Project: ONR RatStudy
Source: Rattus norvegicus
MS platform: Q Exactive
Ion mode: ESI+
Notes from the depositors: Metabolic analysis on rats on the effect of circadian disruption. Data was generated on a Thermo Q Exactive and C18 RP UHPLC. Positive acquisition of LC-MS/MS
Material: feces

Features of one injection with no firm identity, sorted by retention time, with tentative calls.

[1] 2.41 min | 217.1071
217.1069 → 157 "C10H17O5+ (precursor)", 199.0965 → 146 "C10H15O4+ (H2O lost)", 182.0893 → 112, 181.0860 → 829 "C10H13O3+ (2 H2O lost)", 173.0810 → 185 "C8H13O4+ (C2H4O lost)", 155.0704 → 184 "C8H11O3+ (C2H6O2 lost)", 154.0945 → 73, 153.0911 → 671 "C9H13O2+ (CH2O2 + H2O lost)", 147.0652 → 126 "C6H11O4+ (C4H6O lost)", 135.0804 → 95 "C9H11O+ (CH6O4 lost)", 129.0546 → 353 "C6H9O3+ (C4H8O2 lost)", 125.0961 → 159 "C8H13O+ (C2H4O4 lost)", 112.0474 → 74, 111.0441 → 1000 "C6H7O2+", 108.0889 → 54, 107.0856 → 485 "C8H11+", 101.0598 → 318 "C5H9O2+", 97.0284 → 53 "C5H5O2+", 83.0493 → 168 "C5H7O+", 81.0700 → 61 "C6H9+", 79.0545 → 71 "C6H7+", 71.0495 → 75 "C4H7O+", 55.0548 → 76 "C4H7+"
Annotation: Likely formula C10H16O5 ([M+H]+, ion C10H17O5+).

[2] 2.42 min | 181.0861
181.0859 → 50 "C10H13O3+ (precursor)", 164.0707 → 1000, 154.0946 → 82, 153.0910 → 780 "C9H13O2+ (CO lost)", 136.0756 → 593, 135.0804 → 168 "C9H11O+ (CH2O2 lost)", 129.9790 → 41, 129.0546 → 364 "C6H9O3+ (C4H4 lost)", 125.0961 → 171 "C8H13O+ (C2O2 lost)", 121.1012 → 46, 112.0473 → 67, 111.9684 → 107, 111.0441 → 927 "C6H7O2+ (C4H6O lost)", 108.0889 → 68, 107.0855 → 685 "C8H11+ (C2H2O3 lost)", 97.0285 → 594 "C5H5O2+ (C5H8O lost)", 93.0699 → 54 "C7H9+ (C3H4O3 lost)", 89.0598 → 45 "C4H9O2+ (C6H4O lost)", 83.0856 → 43 "C6H11+ (C4H2O3 lost)", 83.0493 → 496 "C5H7O+ (C5H6O2 lost)", 81.0701 → 95 "C6H9+", 79.0544 → 188 "C6H7+", 67.0546 → 122 "C5H7+", 57.0340 → 49 "C3H5O+", 55.0547 → 126 "C4H7+"
Annotation: Best ion formula, uncertain: C10H13O3+.

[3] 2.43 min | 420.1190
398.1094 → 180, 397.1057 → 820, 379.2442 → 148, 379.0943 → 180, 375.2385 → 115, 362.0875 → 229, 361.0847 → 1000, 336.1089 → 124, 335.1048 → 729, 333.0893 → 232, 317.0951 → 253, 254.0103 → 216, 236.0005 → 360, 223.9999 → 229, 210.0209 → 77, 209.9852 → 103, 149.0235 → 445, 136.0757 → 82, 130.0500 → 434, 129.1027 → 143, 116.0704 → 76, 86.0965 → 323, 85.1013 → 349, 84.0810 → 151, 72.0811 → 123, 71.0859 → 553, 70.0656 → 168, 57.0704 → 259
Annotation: Fragments with one fitting formula: 130.0500 C5H8NO3+, 129.1027 C6H13N2O+, 116.0704 C5H10NO2+, 86.0965 C5H12N+, 85.1013 C6H13+, 84.0810 C5H10N+, 72.0811 C4H10N+, 71.0859 C5H11+, 70.0656 C4H8N+, 57.0704 C4H9+. Possible markers: 86.0965 (leucine or isoleucine immonium), 84.0810 (lysine or pipecolate immonium), 70.0656 (proline immonium).

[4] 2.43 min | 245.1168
245.1170 → 422 "C15H17O3+ (precursor)", 228.0862 → 112, 227.0913 → 345, 213.0759 → 453, 200.1648 → 164, 200.0757 → 135, 195.0652 → 270, 191.1069 → 153 "C12H15O2+ (C3H2O lost)", 185.0963 → 216 "C13H13O+ (C2H4O2 lost)", 185.0807 → 201, 182.1542 → 108, 181.1220 → 90, 173.0920 → 161, 172.0883 → 1000 "C12H12O+•", 171.0654 → 280, 163.1121 → 134 "C11H15O+ (C4H2O2 lost)", 155.0704 → 310 "C8H11O3+ (C7H6 lost)", 153.0546 → 93 "C8H9O3+ (C7H8 lost)", 141.0546 → 541 "C7H9O3+", 126.0914 → 106, 123.0439 → 212 "C7H7O2+", 121.1012 → 210, 119.0856 → 108 "C9H11+", 109.0648 → 146 "C7H9O+", 109.0286 → 93 "C6H5O2+", 95.0856 → 96 "C7H11+", 95.0492 → 125 "C6H7O+", 81.0701 → 114 "C6H9+"
Annotation: Best ion formula, uncertain: C15H17O3+.

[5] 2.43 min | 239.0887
239.0883 → 96 "C10H16NaO5+ (precursor)", 224.0836 → 64, 221.0989 → 43, 211.0756 → 149, 196.1029 → 116, 195.0993 → 1000 "C9H16NaO3+ (CO2 lost)", 193.0859 → 84
Annotation: Likely formula C10H16O5 ([M+Na]+, ion C10H16NaO5+). This scan alone may not settle the call.

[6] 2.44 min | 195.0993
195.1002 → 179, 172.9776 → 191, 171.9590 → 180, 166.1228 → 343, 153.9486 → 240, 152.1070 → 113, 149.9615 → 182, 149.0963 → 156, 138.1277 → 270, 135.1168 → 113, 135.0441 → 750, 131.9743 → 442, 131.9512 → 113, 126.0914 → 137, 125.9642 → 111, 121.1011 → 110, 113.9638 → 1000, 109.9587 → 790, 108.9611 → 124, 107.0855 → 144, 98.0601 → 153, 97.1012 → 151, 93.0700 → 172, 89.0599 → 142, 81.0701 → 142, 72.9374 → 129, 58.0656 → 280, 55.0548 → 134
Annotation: Best ion formula, uncertain: C9H16NaO3+. May be an in-source fragment. Some main peaks are unassigned, so the spectrum may be mixed.

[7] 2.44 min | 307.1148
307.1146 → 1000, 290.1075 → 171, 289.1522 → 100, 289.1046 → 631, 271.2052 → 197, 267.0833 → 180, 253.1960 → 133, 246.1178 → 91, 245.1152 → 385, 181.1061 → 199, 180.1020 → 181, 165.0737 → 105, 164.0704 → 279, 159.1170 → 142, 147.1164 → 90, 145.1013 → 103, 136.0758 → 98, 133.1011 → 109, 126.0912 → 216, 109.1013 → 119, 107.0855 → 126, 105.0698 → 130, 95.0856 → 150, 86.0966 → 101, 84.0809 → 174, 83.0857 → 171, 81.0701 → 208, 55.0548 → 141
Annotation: Precursor loses H2O to 289.1046. Fragments with one fitting formula: 147.1164 C11H15+, 145.1013 C11H13+, 133.1011 C10H13+, 109.1013 C8H13+, 107.0855 C8H11+, 105.0698 C8H9+, 95.0856 C7H11+, 86.0966 C5H12N+, 84.0809 C5H10N+, 83.0857 C6H11+, 81.0701 C6H9+, 55.0548 C4H7+. Possible markers: 86.0966 (leucine or isoleucine immonium), 84.0809 (lysine or pipecolate immonium). Candidate ion formulas, none certain: C12H23N2O3S2+ 0.09.

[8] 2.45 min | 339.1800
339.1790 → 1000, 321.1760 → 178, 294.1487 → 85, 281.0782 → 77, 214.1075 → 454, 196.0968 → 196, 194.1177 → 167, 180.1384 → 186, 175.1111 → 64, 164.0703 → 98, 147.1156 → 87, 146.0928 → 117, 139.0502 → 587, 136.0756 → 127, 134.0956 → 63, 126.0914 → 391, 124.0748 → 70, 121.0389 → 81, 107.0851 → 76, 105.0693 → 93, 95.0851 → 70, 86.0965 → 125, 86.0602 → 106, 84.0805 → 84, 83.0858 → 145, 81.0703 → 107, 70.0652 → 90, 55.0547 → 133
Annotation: Fragments with one fitting formula: 107.0851 C8H11+, 105.0693 C8H9+, 95.0851 C7H11+, 86.0965 C5H12N+, 86.0602 C4H8NO+, 84.0805 C5H10N+, 83.0858 C6H11+, 81.0703 C6H9+, 70.0652 C4H8N+, 55.0547 C4H7+. Possible markers: 86.0965 (leucine or isoleucine immonium), 70.0652 (proline immonium).
